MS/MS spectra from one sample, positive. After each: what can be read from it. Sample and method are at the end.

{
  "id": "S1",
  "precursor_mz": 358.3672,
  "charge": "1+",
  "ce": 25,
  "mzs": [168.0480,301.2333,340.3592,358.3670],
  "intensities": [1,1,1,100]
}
Composition C22H48NO2+; not identified further. Elutes at 6.2 min.

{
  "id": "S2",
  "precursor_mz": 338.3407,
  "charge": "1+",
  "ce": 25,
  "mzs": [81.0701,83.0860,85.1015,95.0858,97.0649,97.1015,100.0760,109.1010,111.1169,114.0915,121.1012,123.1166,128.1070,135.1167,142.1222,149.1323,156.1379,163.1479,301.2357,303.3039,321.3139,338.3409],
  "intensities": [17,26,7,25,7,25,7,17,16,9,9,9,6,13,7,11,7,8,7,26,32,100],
  "ion": ["C6H9+","C6H11+","C6H13+","C7H11+","C6H9O+","C7H13+","C5H10NO+","C8H13+","C8H15+","C6H12NO+","C9H13+","C9H15+","C7H14NO+","C10H15+","C8H16NO+","C11H17+","C9H18NO+","C12H19+","","C22H39+ (H2O + NH3 lost)","","precursor"]
}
Composition C22H44NO+; not identified further. Elutes at 6.2 min.

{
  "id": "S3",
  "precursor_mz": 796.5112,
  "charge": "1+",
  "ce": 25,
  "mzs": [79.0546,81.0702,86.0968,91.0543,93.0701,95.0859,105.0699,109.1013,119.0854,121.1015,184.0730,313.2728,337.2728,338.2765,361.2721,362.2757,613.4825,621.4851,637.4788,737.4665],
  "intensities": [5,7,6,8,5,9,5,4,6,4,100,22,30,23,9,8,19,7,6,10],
  "ion": ["C6H7+","C6H9+","C5H12N+","C7H7+","C7H9+","C7H11+","C8H9+","C8H13+","C9H11+","C9H13+","C5H15NO4P+","","C21H37O3+","","","","","C34H70O7P+","","C40H68NO9P+•"]
}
Probably PS 37:5, C43H74NO10P, as [M+H]+. Elutes at 6.2 min.

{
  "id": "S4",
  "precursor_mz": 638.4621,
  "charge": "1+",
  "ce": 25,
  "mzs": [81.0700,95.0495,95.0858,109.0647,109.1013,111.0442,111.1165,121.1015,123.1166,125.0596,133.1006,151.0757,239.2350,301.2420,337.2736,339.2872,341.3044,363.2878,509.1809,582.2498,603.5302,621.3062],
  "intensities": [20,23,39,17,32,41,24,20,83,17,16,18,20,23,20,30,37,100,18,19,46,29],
  "ion": ["C6H9+","C6H7O+","C7H11+","C7H9O+","C8H13+","C6H7O2+","C8H15+","C9H13+","C9H15+","C7H9O2+","C10H13+","C9H11O2+","","C20H31NO+•","C21H37O3+","","C21H41O3+","","","","",""]
}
Tentative composition C36H64NO8+. A better scan would help confirm this. Elutes at 6.2 min.

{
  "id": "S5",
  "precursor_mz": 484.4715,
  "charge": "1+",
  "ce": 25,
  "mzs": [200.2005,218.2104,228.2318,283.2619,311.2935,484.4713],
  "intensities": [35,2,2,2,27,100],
  "ion": ["C12H26NO+","","C14H30NO+","","","precursor"]
}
Tentative composition C30H62NO3+. A better scan would help confirm this. Elutes at 6.2 min.

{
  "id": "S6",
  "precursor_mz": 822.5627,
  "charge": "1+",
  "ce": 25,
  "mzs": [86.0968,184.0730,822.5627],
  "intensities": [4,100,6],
  "ion": ["C5H12N+","C5H15NO4P+","precursor"]
}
C46H81NO9P+; most likely C46H80NO9P as [M+H]+. No structure assigned. Elutes at 6.2 min.

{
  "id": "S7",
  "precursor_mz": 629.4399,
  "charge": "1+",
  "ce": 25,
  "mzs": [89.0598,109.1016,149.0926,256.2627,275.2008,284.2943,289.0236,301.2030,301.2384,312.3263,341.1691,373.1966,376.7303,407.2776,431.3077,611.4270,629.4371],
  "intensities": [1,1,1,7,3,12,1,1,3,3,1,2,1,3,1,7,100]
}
By mass alone: 149.0926 C5H13N2O3+, 109.1016 C8H13+, 89.0598 C4H9O2+. Elutes at 6.2 min.

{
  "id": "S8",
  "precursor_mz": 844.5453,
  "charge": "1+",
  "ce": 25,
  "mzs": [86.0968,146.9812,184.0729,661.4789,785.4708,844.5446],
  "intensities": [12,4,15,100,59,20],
  "ion": ["C5H12N+","C2H5NaO4P+","","","C43H71NaO9P+ (C3H9N lost)","precursor"]
}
Probably PC 38:6;O, C46H80NO9P, as [M+Na]+. Elutes at 6.3 min.

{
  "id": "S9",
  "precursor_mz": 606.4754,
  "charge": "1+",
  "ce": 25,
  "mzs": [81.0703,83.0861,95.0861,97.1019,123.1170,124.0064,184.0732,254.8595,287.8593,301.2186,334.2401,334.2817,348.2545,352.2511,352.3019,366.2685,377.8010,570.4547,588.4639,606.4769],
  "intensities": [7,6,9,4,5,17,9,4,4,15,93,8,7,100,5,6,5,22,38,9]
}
Tentative composition C33H68NO6S+. Elutes at 6.3 min.

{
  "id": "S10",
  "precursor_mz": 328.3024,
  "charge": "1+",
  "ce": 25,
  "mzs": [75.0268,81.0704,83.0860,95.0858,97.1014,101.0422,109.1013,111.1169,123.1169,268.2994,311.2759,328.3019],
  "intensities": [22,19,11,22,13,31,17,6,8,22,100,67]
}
Tentative formulas, best first: C20H42NS+, score 0.33. By mass alone: 123.1169 C9H15+, 111.1169 C8H15+, 109.1013 C8H13+, 97.1014 C7H13+, 95.0858 C7H11+, 83.0860 C6H11+, 81.0704 C6H9+. Elutes at 6.3 min.

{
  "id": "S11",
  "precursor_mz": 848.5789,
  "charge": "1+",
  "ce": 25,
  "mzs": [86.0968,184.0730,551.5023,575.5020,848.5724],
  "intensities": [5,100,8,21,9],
  "ion": ["C5H12N+","C5H15NO4P+","C35H67O4+","C37H67O4+","precursor"]
}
C48H83NO9P+; most likely C48H82NO9P as [M+H]+. No structure assigned. Elutes at 6.3 min.

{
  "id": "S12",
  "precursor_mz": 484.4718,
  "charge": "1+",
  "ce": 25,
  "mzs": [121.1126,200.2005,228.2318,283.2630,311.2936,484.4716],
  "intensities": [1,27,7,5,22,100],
  "ion": ["","C12H26NO+","C14H30NO+","C18H35O2+","C20H39O2+","precursor"]
}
Tentative composition C30H62NO3+. A better scan would help confirm this. Elutes at 6.3 min.

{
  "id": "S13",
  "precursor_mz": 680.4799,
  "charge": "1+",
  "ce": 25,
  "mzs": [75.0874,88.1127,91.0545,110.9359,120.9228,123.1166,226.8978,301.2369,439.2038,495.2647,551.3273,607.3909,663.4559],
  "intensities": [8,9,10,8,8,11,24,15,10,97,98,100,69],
  "ion": ["","","C7H7+","","","C9H15+","","","C26H32O4P+","C30H40O4P+","C34H48O4P+","C38H56O4P+ (C4H11N lost)","C42H64O4P+ (NH3 lost)"]
}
[M+NH4]+ of C42H63O4P; probably Tris(2,4-di-tert-butylphenyl)phosphate, CC(C)(C)c1ccc(OP(=O)(Oc2ccc(C(C)(C)C)cc2C(C)(C)C)Oc2ccc(C(C)(C)C)cc2C(C)(C)C)c(C(C)(C)C)c1 or a near isomer. Likely class: Organic phosphoric acids and derivatives. Elutes at 6.3 min.
Possible structures for C42H63O4P [M+NH4]+ (probability): Tris(2,4-di-tert-butylphenyl)phosphate, CC(C)(C)c1ccc(OP(=O)(Oc2ccc(C(C)(C)C)cc2C(C)(C)C)Oc2ccc(C(C)(C)C)cc2C(C)(C)C)c(C(C)(C)C)c1: 0.35 | tris(3,5-ditert-butylphenyl) phosphate, CC(C)(C)c1cc(OP(=O)(Oc2cc(C(C)(C)C)cc(C(C)(C)C)c2)Oc2cc(C(C)(C)C)cc(C(C)(C)C)c2)cc(C(C)(C)C)c1: 0.04 | other: 0.61

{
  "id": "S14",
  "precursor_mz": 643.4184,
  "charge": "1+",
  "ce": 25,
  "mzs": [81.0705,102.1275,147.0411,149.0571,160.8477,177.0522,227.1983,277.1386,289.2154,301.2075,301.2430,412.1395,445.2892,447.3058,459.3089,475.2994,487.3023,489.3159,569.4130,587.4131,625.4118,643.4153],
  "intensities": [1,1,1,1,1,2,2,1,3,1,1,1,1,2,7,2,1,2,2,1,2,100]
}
Neutral losses: H2O to 625.4118. By mass alone: 102.1275 C6H16N+, 81.0705 C6H9+. Elutes at 6.4 min.

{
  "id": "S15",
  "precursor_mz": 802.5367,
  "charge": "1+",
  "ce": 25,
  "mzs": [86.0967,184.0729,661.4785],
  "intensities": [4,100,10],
  "ion": ["C5H12N+","C5H15NO4P+",""]
}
C46H77NO8P+; most likely C46H76NO8P as [M+H]+. No structure assigned. Elutes at 6.4 min.

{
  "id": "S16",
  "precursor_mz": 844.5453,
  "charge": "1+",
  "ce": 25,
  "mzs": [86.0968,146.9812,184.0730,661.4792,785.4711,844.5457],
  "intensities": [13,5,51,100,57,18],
  "ion": ["C5H12N+","C2H5NaO4P+","","","C43H71NaO9P+ (C3H9N lost)","precursor"]
}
Probably PC 38:6;O, C46H80NO9P, as [M+Na]+. Elutes at 6.4 min.

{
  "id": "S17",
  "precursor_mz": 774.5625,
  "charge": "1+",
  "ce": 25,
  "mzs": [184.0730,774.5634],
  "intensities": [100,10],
  "ion": ["C5H15NO4P+","precursor"]
}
Probably PC 34:2;O, C42H80NO9P, as [M+H]+. Elutes at 6.4 min.

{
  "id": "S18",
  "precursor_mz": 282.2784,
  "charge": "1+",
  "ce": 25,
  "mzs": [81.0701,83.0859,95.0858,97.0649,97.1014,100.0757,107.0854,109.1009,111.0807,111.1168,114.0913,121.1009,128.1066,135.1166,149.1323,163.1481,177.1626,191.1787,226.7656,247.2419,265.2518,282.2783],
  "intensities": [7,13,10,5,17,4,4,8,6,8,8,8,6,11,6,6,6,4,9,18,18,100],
  "ion": ["C6H9+","C6H11+","C7H11+","C6H9O+","C7H13+","C5H10NO+","C8H11+","C8H13+","C7H11O+","C8H15+","C6H12NO+","C9H13+","C7H14NO+","C10H15+","C11H17+","","","","","C18H31+ (H2O + NH3 lost)","","precursor"]
}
C18H36NO+; most likely C18H35NO as [M+H]+. No structure assigned. Elutes at 6.4 min.

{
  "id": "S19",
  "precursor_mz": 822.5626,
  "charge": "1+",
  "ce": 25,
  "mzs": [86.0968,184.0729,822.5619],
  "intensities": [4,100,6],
  "ion": ["C5H12N+","C5H15NO4P+","precursor"]
}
C46H81NO9P+; most likely C46H80NO9P as [M+H]+. No structure assigned. Elutes at 6.4 min.

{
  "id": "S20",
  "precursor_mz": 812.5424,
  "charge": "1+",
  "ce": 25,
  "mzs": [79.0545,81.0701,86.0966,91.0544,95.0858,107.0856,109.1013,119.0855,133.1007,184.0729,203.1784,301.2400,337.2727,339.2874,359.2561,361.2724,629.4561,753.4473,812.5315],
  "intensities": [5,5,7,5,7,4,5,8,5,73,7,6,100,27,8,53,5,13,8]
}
Composition C44H79NO10P+; not identified further. Elutes at 6.4 min.

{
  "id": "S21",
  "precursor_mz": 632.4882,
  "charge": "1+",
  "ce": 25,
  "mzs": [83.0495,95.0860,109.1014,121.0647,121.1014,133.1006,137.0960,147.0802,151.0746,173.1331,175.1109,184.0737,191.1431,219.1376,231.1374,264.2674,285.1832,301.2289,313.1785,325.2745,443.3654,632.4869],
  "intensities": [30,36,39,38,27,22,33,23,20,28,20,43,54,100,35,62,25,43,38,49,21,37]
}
By mass alone: 173.1331 C13H17+, 121.1014 C9H13+, 109.1014 C8H13+, 95.0860 C7H11+, 83.0495 C5H7O+. Elutes at 6.5 min.

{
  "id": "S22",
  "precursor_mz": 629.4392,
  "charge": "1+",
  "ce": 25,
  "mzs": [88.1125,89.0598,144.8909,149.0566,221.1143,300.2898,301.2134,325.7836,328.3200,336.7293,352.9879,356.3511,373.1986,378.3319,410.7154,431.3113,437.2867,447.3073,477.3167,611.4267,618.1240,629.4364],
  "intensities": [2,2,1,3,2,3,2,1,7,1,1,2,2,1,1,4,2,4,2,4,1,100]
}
By mass alone: 89.0598 C4H9O2+, 88.1125 C5H14N+. Often a marker: 89.0598 (polyethylene glycol unit); isomers are possible. Elutes at 6.5 min.

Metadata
Organism or sample type: Mus musculus
Mass spectrometer: Thermo Q Exactive Plus Orbitrap
Time: 3 h NAC
Genotype: wild type
Material: liver
Treatment: 24 h fasting then N-acetylcysteine
Method: positive mode, reversed phase C18
Sample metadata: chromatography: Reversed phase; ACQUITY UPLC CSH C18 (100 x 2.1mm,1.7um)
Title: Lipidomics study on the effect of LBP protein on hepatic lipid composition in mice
